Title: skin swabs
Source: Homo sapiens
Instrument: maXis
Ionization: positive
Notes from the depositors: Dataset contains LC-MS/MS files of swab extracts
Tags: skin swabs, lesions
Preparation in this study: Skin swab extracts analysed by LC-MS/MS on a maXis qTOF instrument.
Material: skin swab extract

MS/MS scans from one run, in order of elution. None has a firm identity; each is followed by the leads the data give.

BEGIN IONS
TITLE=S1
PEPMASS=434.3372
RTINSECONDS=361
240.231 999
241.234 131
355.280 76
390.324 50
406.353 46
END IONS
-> Candidate ion formulas, none certain: C25H44N3O3+ 0.27.

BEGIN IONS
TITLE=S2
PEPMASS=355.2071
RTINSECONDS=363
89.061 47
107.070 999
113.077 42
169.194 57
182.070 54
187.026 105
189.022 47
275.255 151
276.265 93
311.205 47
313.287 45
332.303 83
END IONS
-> Fragments with one fitting formula: 169.194 C12H25+, 107.070 C4H11O3+.

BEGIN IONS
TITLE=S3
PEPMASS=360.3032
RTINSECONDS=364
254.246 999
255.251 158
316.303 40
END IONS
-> Candidate ion formulas, none certain: C22H38N3O+ 0.09.

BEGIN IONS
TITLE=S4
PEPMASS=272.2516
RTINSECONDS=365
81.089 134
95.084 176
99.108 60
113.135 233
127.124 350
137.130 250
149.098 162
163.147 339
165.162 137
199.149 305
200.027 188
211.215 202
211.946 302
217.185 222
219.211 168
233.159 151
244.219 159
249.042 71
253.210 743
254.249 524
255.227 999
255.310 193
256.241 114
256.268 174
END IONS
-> Mass differences fit NH3 to 255.227, C2H4 to 244.219.

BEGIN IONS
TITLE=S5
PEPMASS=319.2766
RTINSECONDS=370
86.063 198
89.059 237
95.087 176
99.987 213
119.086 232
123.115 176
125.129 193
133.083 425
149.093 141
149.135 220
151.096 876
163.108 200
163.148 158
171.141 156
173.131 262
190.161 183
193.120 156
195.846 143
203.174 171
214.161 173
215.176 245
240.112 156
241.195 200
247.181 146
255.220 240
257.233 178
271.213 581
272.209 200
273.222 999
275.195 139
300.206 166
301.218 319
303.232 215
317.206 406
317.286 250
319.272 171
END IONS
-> Fragments with one fitting formula: 95.087 C7H11+, 89.059 C4H9O2+. Commonly read as 89.059 (polyethylene glycol unit), though other structures fit.

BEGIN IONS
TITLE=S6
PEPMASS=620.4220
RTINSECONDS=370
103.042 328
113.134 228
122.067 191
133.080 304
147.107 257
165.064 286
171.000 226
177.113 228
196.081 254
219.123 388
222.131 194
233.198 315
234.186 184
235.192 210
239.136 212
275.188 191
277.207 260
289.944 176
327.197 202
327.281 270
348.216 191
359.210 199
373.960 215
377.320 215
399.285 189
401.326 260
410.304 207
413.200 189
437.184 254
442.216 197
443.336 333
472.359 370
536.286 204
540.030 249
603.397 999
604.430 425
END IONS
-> Mass differences fit NH3 to 603.397. Fragments with one fitting formula: 113.134 C8H17+.

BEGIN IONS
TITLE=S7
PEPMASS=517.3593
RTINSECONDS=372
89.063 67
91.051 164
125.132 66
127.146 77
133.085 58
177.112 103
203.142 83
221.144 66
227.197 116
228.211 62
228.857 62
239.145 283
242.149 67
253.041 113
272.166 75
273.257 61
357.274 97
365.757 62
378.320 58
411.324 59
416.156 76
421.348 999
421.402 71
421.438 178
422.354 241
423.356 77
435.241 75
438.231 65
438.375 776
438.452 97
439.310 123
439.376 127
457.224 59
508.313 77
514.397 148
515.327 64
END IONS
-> Mass differences fit C6H6 to 439.310. Fragments with one fitting formula: 127.146 C9H19+, 125.132 C9H17+.

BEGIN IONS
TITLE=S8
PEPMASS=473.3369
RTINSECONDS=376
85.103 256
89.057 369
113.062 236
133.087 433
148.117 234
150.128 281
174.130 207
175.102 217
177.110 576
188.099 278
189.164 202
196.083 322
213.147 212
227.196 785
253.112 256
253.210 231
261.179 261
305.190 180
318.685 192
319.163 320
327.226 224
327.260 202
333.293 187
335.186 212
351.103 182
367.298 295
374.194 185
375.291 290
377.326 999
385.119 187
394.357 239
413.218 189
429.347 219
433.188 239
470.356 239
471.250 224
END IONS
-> Mass differences fit CO2 to 429.347. Fragments with one fitting formula: 85.103 C6H13+.

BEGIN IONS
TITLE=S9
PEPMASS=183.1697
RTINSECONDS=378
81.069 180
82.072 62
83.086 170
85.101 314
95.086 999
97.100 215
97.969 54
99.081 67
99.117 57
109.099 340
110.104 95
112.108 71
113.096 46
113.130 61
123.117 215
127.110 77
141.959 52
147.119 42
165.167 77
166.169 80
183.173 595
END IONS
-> Unknown.

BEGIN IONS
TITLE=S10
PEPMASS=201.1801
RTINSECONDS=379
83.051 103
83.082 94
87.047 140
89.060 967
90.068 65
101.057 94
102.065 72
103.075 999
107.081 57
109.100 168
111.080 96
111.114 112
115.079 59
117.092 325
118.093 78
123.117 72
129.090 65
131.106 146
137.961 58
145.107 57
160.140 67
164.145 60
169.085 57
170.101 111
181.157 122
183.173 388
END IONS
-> Unassigned.

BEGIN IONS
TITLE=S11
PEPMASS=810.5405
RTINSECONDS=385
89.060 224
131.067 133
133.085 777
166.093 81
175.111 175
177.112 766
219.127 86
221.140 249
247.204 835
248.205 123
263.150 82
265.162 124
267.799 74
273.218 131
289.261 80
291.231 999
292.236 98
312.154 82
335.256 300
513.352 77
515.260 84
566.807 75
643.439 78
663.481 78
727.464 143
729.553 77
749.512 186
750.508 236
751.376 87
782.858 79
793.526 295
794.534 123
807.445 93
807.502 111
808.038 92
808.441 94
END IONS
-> Fragments with one fitting formula: 89.060 C4H9O2+. Commonly read as 89.060 (polyethylene glycol unit), though other structures fit.

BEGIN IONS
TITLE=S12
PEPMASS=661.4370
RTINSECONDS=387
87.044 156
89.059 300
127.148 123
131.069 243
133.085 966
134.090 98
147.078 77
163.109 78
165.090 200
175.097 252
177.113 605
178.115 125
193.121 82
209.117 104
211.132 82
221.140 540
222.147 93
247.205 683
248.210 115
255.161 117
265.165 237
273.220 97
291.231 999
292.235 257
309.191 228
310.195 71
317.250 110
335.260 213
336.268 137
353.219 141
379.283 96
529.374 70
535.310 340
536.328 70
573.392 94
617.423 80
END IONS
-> Fragments with one fitting formula: 127.148 C9H19+, 89.059 C4H9O2+, 87.044 C4H7O2+. Commonly read as 89.059 (polyethylene glycol unit), though other structures fit.

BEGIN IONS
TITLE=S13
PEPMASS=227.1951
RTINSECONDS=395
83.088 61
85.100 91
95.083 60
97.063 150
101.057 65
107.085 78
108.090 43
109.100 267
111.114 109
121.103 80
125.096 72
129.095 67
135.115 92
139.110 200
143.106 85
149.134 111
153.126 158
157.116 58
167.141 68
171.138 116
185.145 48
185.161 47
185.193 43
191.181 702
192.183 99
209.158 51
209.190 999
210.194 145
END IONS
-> Not annotated.

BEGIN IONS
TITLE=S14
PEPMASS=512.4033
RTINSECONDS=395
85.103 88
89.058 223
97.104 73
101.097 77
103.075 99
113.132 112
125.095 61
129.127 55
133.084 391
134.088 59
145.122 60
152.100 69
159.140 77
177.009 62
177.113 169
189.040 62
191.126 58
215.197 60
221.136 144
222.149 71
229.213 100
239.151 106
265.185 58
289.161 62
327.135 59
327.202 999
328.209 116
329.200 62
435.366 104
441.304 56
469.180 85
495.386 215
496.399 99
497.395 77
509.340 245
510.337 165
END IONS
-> Ion formula probably C33H54NO3+. A better scan would help confirm this.

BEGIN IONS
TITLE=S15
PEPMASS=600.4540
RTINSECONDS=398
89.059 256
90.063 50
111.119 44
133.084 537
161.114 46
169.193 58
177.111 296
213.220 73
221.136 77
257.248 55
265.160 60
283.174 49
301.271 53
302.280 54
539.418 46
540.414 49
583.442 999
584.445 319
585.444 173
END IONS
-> Fragments with one fitting formula: 169.193 C12H25+, 89.059 C4H9O2+. Commonly read as 89.059 (polyethylene glycol unit), though other structures fit.

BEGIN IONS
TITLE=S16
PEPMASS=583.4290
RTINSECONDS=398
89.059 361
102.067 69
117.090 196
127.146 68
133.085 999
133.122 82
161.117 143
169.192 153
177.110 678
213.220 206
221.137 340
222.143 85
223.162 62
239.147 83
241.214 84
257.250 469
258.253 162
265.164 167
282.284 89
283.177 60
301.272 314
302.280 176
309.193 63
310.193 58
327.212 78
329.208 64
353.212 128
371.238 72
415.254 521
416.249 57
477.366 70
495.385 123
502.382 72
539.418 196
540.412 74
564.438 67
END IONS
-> Fragments with one fitting formula: 133.122 C7H17O2+, 127.146 C9H19+, 89.059 C4H9O2+. Commonly read as 89.059 (polyethylene glycol unit), though other structures fit.
